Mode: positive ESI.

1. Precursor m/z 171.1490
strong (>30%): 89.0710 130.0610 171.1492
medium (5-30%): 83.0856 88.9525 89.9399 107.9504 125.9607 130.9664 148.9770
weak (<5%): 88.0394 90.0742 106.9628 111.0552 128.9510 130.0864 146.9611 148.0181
Likely formula C9H18N2O ([M+H]+, ion C9H19N2O+). Observed at 4.8 min.

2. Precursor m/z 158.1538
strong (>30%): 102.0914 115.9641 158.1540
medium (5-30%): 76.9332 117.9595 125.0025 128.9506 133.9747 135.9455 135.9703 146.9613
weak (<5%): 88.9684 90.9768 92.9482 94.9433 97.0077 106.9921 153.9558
Ion formula C9H20NO+; adduct and structure open. This scan alone may not settle the call. Observed at 4.7 min.

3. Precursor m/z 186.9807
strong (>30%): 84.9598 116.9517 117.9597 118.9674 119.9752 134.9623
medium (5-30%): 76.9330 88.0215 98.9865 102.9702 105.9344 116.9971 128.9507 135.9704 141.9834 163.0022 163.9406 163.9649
Likely inorganic or metal-containing ion. (p = 0.80). Observed at 4.7 min.

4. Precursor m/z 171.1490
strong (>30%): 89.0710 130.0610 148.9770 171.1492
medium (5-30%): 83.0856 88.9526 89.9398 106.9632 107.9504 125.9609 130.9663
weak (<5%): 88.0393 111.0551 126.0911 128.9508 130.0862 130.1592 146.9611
Likely formula C9H18N2O ([M+H]+, ion C9H19N2O+). Observed at 4.7 min.

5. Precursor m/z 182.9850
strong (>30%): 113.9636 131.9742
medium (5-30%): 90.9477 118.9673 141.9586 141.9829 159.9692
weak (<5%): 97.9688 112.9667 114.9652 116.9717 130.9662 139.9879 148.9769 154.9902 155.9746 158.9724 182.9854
Likely inorganic or metal-containing ion. (p = 0.80). Observed at 4.8 min.

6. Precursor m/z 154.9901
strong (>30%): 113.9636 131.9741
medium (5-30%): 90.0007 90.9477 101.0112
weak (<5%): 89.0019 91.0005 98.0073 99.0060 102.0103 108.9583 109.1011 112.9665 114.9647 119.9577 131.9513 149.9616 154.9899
Likely inorganic or metal-containing ion. (p = 0.80). Observed at 4.8 min.

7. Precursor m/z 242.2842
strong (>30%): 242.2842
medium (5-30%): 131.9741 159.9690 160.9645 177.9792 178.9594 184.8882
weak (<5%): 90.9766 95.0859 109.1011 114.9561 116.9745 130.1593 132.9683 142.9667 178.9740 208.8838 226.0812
Best ion formula, uncertain: C16H36N+. Observed at 4.8 min.

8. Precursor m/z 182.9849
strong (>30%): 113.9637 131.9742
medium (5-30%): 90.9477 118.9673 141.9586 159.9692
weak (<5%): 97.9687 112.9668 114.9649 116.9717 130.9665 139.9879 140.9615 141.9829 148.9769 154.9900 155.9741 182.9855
Likely inorganic or metal-containing ion. (p = 0.80). Observed at 4.7 min.

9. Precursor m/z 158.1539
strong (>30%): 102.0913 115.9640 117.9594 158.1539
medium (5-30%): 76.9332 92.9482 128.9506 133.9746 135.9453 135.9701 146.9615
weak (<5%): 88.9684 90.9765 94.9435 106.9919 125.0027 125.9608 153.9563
Ion formula C9H20NO+; adduct and structure open. This scan alone may not settle the call. Observed at 4.8 min.

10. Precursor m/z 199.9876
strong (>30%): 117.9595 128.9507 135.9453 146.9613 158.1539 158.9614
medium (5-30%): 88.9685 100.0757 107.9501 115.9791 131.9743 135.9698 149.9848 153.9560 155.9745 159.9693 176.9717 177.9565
Likely inorganic or metal-containing ion. (p = 0.80). Observed at 4.8 min.

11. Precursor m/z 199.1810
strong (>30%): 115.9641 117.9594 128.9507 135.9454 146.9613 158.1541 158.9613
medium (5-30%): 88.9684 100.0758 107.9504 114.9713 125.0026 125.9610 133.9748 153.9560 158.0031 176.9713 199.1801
Best ion formula, uncertain: C11H23N2O+. This scan alone may not settle the call. Some main peaks are unassigned, so the spectrum may be mixed. Observed at 4.7 min.

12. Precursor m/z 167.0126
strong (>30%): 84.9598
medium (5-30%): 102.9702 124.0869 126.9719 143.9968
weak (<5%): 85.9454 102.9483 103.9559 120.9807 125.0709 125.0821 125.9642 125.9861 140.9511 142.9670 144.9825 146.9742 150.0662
Likely calcium adduct ion: CaC5H7N2O2+. (p = 0.89). Observed at 4.8 min.

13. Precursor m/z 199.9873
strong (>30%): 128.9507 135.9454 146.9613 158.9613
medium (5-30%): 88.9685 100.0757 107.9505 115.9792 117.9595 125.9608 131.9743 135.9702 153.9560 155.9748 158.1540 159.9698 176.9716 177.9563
Likely inorganic or metal-containing ion. (p = 0.80). Observed at 4.7 min.

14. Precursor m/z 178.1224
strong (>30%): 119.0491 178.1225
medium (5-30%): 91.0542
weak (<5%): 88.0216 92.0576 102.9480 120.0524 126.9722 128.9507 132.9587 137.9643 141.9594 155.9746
Ion formula C11H16NO+; adduct and structure open. This scan alone may not settle the call. (p = 0.98). Observed at 4.8 min.
Peak formulas, by exact mass: 178.1225 = precursor; 119.0491 = C8H7O+ loss of C3H9N; 91.0542 = C7H7+ loss of C4H9NO

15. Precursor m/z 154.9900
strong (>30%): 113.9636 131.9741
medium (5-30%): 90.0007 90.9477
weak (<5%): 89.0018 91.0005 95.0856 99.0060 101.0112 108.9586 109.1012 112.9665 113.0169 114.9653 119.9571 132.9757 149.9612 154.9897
Likely inorganic or metal-containing ion. (p = 0.80). Observed at 4.7 min.

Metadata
Acquired on: Q Exactive
Run type: blank
Method: C18 UHPLC, Q Exactive, positive mode
Data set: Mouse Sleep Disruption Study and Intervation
